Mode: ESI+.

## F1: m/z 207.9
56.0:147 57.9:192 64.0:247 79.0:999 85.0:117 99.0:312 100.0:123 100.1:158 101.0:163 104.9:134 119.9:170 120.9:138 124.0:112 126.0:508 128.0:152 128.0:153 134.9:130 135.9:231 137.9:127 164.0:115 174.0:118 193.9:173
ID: Reads as inorganic or metal-containing ion. Confidence 0.80. Observed at 31.4 min.

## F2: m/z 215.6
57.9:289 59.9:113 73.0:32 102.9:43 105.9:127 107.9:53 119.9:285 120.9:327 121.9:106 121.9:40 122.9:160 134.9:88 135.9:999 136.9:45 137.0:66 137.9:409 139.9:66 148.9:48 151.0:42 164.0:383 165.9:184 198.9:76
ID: Reads as inorganic or metal-containing ion. Confidence 0.80. Observed at 31.4 min.

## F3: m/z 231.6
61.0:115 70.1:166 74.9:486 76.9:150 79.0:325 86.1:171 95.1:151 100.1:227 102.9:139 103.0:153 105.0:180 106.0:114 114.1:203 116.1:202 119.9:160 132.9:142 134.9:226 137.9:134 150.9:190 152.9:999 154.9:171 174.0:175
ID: Reads as inorganic or metal-containing ion. This scan alone may not settle the call. Confidence 0.78. Observed at 31.4 min.

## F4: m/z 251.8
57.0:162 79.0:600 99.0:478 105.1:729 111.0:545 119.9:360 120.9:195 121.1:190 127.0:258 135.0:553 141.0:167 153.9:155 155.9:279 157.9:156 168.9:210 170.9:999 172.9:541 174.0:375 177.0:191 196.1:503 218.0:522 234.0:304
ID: Reads as inorganic or metal-containing ion. Confidence 0.80. Observed at 31.4 min.

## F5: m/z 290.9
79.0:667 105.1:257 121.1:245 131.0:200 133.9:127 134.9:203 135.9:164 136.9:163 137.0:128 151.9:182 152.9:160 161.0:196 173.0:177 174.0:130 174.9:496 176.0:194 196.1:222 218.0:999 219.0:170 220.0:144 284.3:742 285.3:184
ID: Reads as inorganic or metal-containing ion. This scan alone may not settle the call. Confidence 0.78. Observed at 31.4 min.

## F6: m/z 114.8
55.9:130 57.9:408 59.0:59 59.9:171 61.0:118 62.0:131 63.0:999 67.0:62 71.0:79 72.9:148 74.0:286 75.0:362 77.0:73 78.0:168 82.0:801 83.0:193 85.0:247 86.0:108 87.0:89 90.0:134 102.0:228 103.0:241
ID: Reads as inorganic or metal-containing ion. Confidence 0.80. Observed at 31.4 min.

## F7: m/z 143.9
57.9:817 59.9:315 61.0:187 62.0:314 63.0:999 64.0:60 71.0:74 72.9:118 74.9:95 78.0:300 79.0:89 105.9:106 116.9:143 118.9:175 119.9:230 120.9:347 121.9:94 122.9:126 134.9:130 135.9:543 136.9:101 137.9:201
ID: Reads as inorganic or metal-containing ion. Confidence 0.80. Observed at 31.4 min.

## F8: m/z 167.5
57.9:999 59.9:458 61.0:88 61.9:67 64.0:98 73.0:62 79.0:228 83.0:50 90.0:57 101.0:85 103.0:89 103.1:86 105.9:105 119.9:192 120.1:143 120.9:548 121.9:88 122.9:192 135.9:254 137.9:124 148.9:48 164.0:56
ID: Reads as inorganic or metal-containing ion. Confidence 0.80. Observed at 31.4 min.

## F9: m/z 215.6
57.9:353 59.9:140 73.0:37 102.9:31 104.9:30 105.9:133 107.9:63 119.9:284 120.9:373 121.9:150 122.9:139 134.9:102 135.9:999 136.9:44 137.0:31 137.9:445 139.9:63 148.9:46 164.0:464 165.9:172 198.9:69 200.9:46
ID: Reads as inorganic or metal-containing ion. Confidence 0.80. Observed at 31.4 min.

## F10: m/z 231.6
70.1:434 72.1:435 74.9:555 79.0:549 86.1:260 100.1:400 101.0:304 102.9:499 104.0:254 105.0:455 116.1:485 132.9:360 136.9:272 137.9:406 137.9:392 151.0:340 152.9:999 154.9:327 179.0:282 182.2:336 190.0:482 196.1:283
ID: Reads as inorganic or metal-containing ion. This scan alone may not settle the call. Confidence 0.78. Observed at 31.4 min.

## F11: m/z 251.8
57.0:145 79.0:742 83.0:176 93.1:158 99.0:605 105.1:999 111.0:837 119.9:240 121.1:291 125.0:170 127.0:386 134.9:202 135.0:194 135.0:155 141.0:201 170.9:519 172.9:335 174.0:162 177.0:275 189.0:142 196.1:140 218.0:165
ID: Reads as inorganic or metal-containing ion. Confidence 0.80. Observed at 31.4 min.

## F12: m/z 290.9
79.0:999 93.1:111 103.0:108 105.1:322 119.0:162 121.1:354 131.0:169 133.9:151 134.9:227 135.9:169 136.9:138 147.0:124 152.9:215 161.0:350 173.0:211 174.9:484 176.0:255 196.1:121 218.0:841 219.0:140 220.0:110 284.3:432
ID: Reads as inorganic or metal-containing ion. This scan alone may not settle the call. Confidence 0.78. Observed at 31.5 min.

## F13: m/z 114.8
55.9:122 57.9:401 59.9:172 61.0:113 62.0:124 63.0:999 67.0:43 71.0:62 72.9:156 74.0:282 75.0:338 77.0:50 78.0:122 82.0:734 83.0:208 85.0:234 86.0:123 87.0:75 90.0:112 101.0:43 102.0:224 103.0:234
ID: Reads as inorganic or metal-containing ion. Confidence 0.80. Observed at 31.5 min.

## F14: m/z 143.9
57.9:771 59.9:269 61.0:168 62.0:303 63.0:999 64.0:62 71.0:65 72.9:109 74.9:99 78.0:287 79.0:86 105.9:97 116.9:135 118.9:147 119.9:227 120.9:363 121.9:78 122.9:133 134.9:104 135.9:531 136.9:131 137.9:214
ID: Reads as inorganic or metal-containing ion. Confidence 0.80. Observed at 31.5 min.

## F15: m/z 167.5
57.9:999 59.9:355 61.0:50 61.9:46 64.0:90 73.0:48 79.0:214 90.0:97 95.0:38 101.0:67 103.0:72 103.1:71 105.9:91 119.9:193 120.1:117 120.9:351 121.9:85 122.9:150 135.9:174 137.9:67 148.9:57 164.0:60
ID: Reads as inorganic or metal-containing ion. Confidence 0.80. Observed at 31.5 min.

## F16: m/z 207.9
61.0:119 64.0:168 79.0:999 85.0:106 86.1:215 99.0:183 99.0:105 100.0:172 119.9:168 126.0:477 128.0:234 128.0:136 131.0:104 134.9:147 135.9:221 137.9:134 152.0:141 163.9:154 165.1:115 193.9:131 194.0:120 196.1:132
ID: Reads as inorganic or metal-containing ion. Confidence 0.80. Observed at 31.5 min.

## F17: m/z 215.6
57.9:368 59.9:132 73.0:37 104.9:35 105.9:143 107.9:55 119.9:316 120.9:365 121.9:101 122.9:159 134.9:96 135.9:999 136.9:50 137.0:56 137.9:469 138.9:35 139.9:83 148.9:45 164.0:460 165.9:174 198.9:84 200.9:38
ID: Reads as inorganic or metal-containing ion. Confidence 0.80. Observed at 31.5 min.

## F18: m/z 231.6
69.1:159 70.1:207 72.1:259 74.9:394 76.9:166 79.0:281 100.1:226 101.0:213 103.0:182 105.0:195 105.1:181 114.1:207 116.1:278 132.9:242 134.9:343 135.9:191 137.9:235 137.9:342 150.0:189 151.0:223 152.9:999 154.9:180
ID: Reads as inorganic or metal-containing ion. This scan alone may not settle the call. Confidence 0.78. Observed at 31.5 min.

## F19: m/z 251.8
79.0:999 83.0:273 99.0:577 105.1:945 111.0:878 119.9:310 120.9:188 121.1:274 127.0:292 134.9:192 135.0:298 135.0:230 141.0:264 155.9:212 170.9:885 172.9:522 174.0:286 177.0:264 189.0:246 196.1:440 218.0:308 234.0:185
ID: Reads as inorganic or metal-containing ion. Confidence 0.80. Observed at 31.5 min.

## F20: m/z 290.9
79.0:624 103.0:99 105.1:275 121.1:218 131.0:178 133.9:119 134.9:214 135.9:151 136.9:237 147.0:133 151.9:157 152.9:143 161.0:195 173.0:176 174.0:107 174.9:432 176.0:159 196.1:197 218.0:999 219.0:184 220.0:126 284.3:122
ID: Reads as inorganic or metal-containing ion. This scan alone may not settle the call. Confidence 0.78. Observed at 31.5 min.

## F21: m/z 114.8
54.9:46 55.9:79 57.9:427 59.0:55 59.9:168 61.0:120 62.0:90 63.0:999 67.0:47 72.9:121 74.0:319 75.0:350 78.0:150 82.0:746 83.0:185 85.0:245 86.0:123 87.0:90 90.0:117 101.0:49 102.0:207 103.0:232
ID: Reads as inorganic or metal-containing ion. Confidence 0.80. Observed at 31.5 min.

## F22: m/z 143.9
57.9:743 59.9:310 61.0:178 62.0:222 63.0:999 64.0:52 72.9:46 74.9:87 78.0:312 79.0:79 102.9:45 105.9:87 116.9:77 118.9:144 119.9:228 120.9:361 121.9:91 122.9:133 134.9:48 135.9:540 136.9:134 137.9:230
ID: Reads as inorganic or metal-containing ion. Confidence 0.80. Observed at 31.5 min.

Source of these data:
Organism: Brachypodium distachyon
Acquired on: TripleTOF 6600
Preparation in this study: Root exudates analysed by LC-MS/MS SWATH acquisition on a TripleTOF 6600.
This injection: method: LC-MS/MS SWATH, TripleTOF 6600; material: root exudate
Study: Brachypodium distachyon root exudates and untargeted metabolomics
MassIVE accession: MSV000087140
